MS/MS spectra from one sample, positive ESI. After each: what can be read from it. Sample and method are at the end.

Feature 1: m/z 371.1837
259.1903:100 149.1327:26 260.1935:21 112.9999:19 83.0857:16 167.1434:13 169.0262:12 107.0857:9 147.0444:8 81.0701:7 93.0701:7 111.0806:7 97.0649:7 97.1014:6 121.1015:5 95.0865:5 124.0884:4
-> Ion formula probably C20H28NaO5+. This spectrum alone may not be enough to confirm it. Elutes at 178 s.

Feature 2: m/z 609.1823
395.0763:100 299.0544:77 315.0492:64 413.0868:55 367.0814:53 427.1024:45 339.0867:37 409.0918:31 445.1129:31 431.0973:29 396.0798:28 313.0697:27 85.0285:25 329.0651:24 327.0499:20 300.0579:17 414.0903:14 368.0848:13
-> Composition C28H33O15+; not identified further. Class: Flavonoids. Estimated probability 0.99. Elutes at 180 s.
Fragment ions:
  85.0285: C4H5O2+
  299.0544: C16H11O6+
  313.0697: C17H13O6+
  315.0492: C16H11O7+
  327.0499: C17H11O7+
  329.0651: C17H13O7+
  339.0867: C19H15O6+
  367.0814: C20H15O7+
  413.0868: C21H17O9+
  427.1024: C22H19O9+
  431.0973: C21H19O10+
  445.1129: C22H21O10+

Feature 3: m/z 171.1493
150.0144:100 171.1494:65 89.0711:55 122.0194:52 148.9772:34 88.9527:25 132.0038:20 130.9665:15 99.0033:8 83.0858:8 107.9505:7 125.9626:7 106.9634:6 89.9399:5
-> Ion formula probably C9H19N2O+. This spectrum alone may not be enough to confirm it. Much of the strong signal is not assigned to this ion. Elutes at 178 s.

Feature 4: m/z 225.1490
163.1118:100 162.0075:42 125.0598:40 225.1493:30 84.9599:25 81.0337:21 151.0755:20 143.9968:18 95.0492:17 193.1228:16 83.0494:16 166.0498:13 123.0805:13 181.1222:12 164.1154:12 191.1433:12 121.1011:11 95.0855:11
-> C13H21O3+; most likely C13H20O3 as [M+H]+. No structure assigned. Estimated probability 0.77. Elutes at 182 s.
Fragment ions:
  81.0337: C5H5O+
  83.0494: C5H7O+
  95.0492: C6H7O+
  95.0855: C7H11+
  121.1011: C9H13+
  123.0805: C8H11O+
  125.0598: C7H9O2+
  151.0755: C9H11O2+ loss of C4H10O
  163.1118: C11H15O+ loss of C2H6O2
  181.1222: C11H17O2+ loss of C2H4O
  193.1228: C12H17O2+ loss of CH4O
  225.1493: C13H21O3+ precursor

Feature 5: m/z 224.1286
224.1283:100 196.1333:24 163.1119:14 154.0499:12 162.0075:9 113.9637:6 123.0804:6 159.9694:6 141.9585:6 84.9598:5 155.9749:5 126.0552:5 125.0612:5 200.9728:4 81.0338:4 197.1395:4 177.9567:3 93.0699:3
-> Ion formula probably C12H18NO3+. Estimated probability 0.59. Elutes at 179 s.
Fragment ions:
  81.0338: C5H5O+
  93.0699: C7H9+
  123.0804: C8H11O+
  126.0552: C6H8NO2+ loss of C6H10O
  154.0499: C7H8NO3+ loss of C5H10
  163.1119: C11H15O+ loss of CH3NO2
  196.1333: C11H18NO2+ loss of CO
  224.1283: C12H18NO3+ precursor

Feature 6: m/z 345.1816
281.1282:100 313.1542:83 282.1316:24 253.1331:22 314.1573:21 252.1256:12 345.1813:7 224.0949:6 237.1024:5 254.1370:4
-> C19H25N2O4+; most likely C19H24N2O4 as [M+H]+. No structure assigned. Estimated probability 0.86. Elutes at 177 s.
Fragment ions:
  252.1256: C16H16N2O+•
  253.1331: C16H17N2O+ loss of C3H8O3
  281.1282: C17H17N2O2+ loss of C2H8O2
  313.1542: C18H21N2O3+ loss of CH4O
  345.1813: C19H25N2O4+ precursor

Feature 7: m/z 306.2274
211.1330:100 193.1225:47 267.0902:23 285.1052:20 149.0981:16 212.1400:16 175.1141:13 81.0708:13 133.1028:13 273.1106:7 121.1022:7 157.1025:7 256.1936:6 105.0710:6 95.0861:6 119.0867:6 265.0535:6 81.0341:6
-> Fragments with one fitting formula: 121.1022 C9H13+, 95.0861 C7H11+, 81.0708 C6H9+, 81.0341 C5H5O+. Formula candidates: C15H32NO5+ (score 0.46, explains 44%). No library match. Elutes at 185 s.

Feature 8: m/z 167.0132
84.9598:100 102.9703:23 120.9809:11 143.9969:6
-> Likely inorganic or metal-containing ion. Estimated probability 0.80. Elutes at 183 s.

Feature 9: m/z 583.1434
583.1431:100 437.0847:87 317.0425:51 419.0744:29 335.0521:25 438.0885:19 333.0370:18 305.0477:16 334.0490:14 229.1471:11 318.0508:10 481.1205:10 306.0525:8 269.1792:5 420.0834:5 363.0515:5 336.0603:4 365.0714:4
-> C27H28NaO13+; most likely C27H28O13 as [M+Na]+. No structure assigned. Class: Flavonoids. Estimated probability 0.98. Elutes at 186 s.
Possible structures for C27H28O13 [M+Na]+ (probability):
  Apimaysin, CC1OC(c2c(O)cc3oc(-c4ccc(O)cc4)cc(=O)c3c2O)C(OC2OC(C)C(O)C(O)C2O)C(O)C1=O (28%)
  CC1OC(c2c(O)cc(O)c3c(=O)cc(-c4ccc(O)cc4)oc23)C(OC2OC(C)C(O)C(O)C2O)C(O)C1=O (in silico) (6%)
  other (66%)
Fragment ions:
  305.0477: C9H14NaO10+
  317.0425: C17H10NaO5+
  333.0370: C17H10NaO6+
  335.0521: C17H12NaO6+
  419.0744: C21H16NaO8+
  437.0847: C21H18NaO9+
  583.1431: C27H28NaO13+ precursor

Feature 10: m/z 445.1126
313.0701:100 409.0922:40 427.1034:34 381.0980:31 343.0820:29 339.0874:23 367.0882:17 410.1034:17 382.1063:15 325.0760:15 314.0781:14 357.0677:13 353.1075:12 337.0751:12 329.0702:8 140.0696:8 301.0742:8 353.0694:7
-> C22H21O10+; most likely C22H20O10 as [M+H]+. No structure assigned. Class: Flavonoids. Estimated probability 0.73. Elutes at 189 s.
Fragment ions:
  313.0701: C17H13O6+
  314.0781: C17H14O6+•
  339.0874: C19H15O6+
  343.0820: C18H15O7+
  381.0980: C21H17O7+ loss of CH2O2 + H2O
  382.1063: C21H18O7+•
  409.0922: C22H17O8+ loss of 2 H2O
  427.1034: C22H19O9+ loss of H2O

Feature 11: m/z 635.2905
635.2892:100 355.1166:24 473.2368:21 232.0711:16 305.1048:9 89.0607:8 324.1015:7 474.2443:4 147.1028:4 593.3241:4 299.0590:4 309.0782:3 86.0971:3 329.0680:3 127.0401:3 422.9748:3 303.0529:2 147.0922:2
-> Precursor loses C6H10O5 to 473.2368. Fragments with one fitting formula: 89.0607 C4H9O2+, 86.0971 C5H12N+. Often a marker: 89.0607 (polyethylene glycol unit); isomers are possible. Formula: undetermined. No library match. Elutes at 177 s.

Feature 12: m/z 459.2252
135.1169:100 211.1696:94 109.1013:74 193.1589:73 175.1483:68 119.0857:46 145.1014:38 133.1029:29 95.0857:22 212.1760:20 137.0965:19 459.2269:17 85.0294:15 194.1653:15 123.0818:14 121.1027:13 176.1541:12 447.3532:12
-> [M+H]+ of C22H34O10; a weak lead is CC1=CC(=O)CC(C)(C)C1CCC(C)OC1OC(COC(=O)CC(=O)O)C(O)C(O)C1O or something close to it. Class: Fatty Acyls. Estimated probability 0.68. Elutes at 179 s.
Possible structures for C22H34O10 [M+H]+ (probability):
  CC1=CC(=O)CC(C)(C)C1CCC(C)OC1OC(COC(=O)CC(=O)O)C(O)C(O)C1O (68%)
  other (32%)
Fragment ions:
  85.0294: C4H5O2+
  95.0857: C7H11+
  109.1013: C8H13+
  119.0857: C9H11+
  135.1169: C10H15+
  137.0965: C9H13O+
  145.1014: C11H13+
  175.1483: C13H19+
  193.1589: C13H21O+
  211.1696: C13H23O2+
  459.2269: C22H35O10+ precursor

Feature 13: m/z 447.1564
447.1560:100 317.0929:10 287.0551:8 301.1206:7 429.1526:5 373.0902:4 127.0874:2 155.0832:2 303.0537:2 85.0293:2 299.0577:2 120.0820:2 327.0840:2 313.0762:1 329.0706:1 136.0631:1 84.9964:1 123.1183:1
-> C20H28N2NaO6S+; most likely C20H28N2O6S as [M+Na]+. No structure assigned. Estimated probability 0.74. Elutes at 182 s.
Possible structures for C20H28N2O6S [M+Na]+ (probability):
  CC(C)(CO)C(O)C(=O)NCCC(=O)NCCSC(=O)C=Cc1ccc(O)cc1 (in silico) (12%)
  other (88%)
Fragment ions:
  85.0293: C4H5O2+
  127.0874: C6H11N2O+
  136.0631: C7H8N2O+•
  287.0551: C10H16NaO6S+
  303.0537: C13H14NNaO4S+•
  317.0929: C14H18N2NaO3S+
  327.0840: C16H16NaO6+
  447.1560: C20H28N2NaO6S+ precursor

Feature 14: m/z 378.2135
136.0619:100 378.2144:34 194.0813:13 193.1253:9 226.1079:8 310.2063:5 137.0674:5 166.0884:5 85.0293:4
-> Ion formula probably C18H28N5O4+. Estimated probability 0.70. Elutes at 176 s.
Possible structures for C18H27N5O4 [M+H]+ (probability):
  COC(=O)CCCCCCCC1OC(n2cnc3c(N)ncnc32)CC1O (in silico) (13%)
  other (87%)
Fragment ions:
  85.0293: C4H5O2+
  136.0619: C5H6N5+
  194.0813: C10H12NO3+
  226.1079: C11H16NO4+
  378.2144: C18H28N5O4+ precursor

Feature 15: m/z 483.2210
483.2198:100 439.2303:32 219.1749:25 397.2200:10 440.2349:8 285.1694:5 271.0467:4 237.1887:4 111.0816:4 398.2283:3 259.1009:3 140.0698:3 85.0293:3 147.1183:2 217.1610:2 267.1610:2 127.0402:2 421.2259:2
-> Ion formula probably C22H36NaO10+. Estimated probability 0.56. Elutes at 183 s.
Fragment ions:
  85.0293: C4H5O2+
  219.1749: C15H23O+
  259.1009: C8H19O9+
  271.0467: C11H11O8+
  285.1694: C15H25O5+
  397.2200: C19H34NaO7+ loss of C3H2O3
  439.2303: C21H36NaO8+ loss of CO2
  483.2198: C22H36NaO10+ precursor

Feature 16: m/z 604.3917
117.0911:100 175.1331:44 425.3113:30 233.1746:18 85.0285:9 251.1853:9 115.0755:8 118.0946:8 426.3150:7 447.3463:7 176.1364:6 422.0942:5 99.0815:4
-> C27H58NO13+; most likely C27H54O13 as [M+NH4]+. No structure assigned. Estimated probability 0.82. Elutes at 184 s.
Possible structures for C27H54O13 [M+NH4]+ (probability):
  CC(O)COC(C)COC(C)COC(C)COC(C)COC(C)COC(C)COC1OC(CO)C(O)C(O)C1O (in silico) (14%)
  CC(CO)OCC(C)OCC(C)OCC(C)OCC(C)OCC(C)OCC(C)OC1OC(CO)C(O)C(O)C1O (in silico) (4%)
  other (82%)
Fragment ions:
  85.0285: C4H5O2+
  115.0755: C6H11O2+
  117.0911: C6H13O2+
  175.1331: C9H19O3+
  233.1746: C12H25O4+
  251.1853: C12H27O5+
  425.3113: C21H45O8+

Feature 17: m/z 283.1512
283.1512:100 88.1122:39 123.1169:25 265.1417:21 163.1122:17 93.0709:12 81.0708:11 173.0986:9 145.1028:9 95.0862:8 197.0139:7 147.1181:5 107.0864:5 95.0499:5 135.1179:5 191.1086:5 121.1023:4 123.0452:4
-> Ion formula probably C13H24NaO5+. A better scan would help confirm this. Estimated probability 0.75. Elutes at 179 s.
Fragment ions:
  81.0708: C6H9+
  93.0709: C7H9+
  95.0499: C6H7O+
  95.0862: C7H11+
  107.0864: C8H11+
  123.1169: C9H15+
  135.1179: C10H15+
  163.1122: C11H15O+
  265.1417: C13H22NaO4+ loss of H2O
  283.1512: C13H24NaO5+ precursor

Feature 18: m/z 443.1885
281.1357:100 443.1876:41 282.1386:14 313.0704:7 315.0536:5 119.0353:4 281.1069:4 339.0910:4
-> C19H32NaO10+; most likely C19H32O10 as [M+Na]+. No structure assigned. Estimated probability 0.86. Elutes at 178 s.
Fragment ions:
  281.1357: C13H22NaO5+
  443.1876: C19H32NaO10+ precursor

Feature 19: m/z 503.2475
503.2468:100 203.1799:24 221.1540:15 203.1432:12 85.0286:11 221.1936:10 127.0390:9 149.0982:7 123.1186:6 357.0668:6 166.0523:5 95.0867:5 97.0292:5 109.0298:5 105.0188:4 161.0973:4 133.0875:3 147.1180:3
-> Fragments with one fitting formula: 105.0188 C3H5O4+, 97.0292 C5H5O2+, 85.0286 C4H5O2+. Formula: undetermined. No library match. Elutes at 184 s.

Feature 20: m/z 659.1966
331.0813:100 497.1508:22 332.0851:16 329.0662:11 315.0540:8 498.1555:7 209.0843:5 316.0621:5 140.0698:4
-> Formula candidates: C24H39N2O17S+ (score 0.34, explains 95%). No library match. Elutes at 190 s.

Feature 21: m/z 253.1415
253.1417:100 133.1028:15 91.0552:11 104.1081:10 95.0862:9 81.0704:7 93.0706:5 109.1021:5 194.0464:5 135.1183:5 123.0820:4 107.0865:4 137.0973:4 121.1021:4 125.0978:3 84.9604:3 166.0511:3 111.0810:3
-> Ion formula probably C12H22NaO4+. A better scan would help confirm this. Elutes at 179 s.

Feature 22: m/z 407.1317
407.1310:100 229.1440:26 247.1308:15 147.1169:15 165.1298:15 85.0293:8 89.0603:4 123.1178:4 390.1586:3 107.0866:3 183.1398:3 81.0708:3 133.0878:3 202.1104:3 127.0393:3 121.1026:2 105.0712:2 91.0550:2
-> Ion formula probably C18H24NaO9+. Estimated probability 0.51. Elutes at 190 s.
Fragment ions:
  81.0708: C6H9+
  85.0293: C4H5O2+
  89.0603: C4H9O2+
  91.0550: C7H7+
  107.0866: C8H11+
  123.1178: C9H15+
  127.0393: C6H7O3+
  147.1169: C11H15+
  229.1440: C12H21O4+
  247.1308: C13H20NaO3+
  407.1310: C18H24NaO9+ precursor

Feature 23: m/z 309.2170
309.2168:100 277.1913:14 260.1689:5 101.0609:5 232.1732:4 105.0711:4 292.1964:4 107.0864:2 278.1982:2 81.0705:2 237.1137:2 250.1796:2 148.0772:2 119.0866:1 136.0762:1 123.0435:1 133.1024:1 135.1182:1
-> Ion formula probably C17H29N2O3+. A better scan would help confirm this. Elutes at 187 s.

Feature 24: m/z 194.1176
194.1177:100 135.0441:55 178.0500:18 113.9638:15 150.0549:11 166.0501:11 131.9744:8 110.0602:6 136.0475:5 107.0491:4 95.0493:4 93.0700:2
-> C11H16NO2+; most likely C11H15NO2 as [M+H]+. No structure assigned. Estimated probability 0.73. Elutes at 187 s.
Fragment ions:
  93.0700: C7H9+
  95.0493: C6H7O+ loss of C5H9NO
  107.0491: C7H7O+ loss of C4H9NO
  110.0602: C6H8NO+ loss of C5H8O
  135.0441: C8H7O2+ loss of C3H9N
  150.0549: C8H8NO2+ loss of C3H8
  194.1177: C11H16NO2+ precursor

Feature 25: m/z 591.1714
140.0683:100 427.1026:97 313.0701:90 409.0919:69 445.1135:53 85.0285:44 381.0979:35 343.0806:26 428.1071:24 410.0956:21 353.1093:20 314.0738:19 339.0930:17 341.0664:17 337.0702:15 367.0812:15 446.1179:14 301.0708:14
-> C28H31O14+; most likely C28H30O14 as [M+H]+. No structure assigned. Class: Flavonoids. Estimated probability 0.96. Elutes at 183 s.
Possible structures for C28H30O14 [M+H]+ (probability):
  COc1cc(-c2cc(=O)c3c(O)c(C4OC(C)C(O)C(=O)C4OC4OC(C)C(O)C(O)C4O)c(O)cc3o2)ccc1O (in silico) (13%)
  other (87%)
Fragment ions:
  85.0285: C4H5O2+
  301.0708: C16H13O6+
  313.0701: C17H13O6+
  337.0702: C19H13O6+
  339.0930: C12H19O11+
  341.0664: C18H13O7+
  343.0806: C18H15O7+
  353.1093: C13H21O11+
  367.0812: C20H15O7+
  381.0979: C21H17O7+
  409.0919: C22H17O8+
  427.1026: C22H19O9+
  445.1135: C22H21O10+

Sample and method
Organism or sample type: Zea mays with Bacillus subtilis
MS platform: Q-Exactive
Preparation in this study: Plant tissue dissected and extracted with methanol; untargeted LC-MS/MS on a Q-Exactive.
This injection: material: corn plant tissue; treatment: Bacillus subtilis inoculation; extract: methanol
Title: Corn-Bacillus Interaction V
Keywords: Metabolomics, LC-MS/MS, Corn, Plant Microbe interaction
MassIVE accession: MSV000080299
